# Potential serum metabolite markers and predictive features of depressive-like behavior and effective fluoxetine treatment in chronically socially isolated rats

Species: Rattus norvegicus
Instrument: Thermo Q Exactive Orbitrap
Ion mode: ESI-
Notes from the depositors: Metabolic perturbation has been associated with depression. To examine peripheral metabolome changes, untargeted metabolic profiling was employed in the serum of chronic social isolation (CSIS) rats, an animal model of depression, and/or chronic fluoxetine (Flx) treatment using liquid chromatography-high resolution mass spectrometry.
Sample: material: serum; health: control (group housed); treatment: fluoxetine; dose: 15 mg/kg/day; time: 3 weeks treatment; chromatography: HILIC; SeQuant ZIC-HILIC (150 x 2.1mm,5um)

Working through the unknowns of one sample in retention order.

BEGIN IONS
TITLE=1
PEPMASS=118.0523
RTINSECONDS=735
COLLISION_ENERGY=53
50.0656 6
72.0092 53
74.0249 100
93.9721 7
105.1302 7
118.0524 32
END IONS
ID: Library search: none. No formula scored well.

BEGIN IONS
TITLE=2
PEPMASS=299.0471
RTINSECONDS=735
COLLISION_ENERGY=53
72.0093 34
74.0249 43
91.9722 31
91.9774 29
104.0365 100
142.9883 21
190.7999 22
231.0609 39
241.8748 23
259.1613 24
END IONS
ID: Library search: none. No formula scored well.

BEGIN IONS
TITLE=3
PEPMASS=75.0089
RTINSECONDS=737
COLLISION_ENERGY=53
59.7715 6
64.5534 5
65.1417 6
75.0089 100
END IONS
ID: The ion is C2H3O3-. This scan alone may not settle the call.
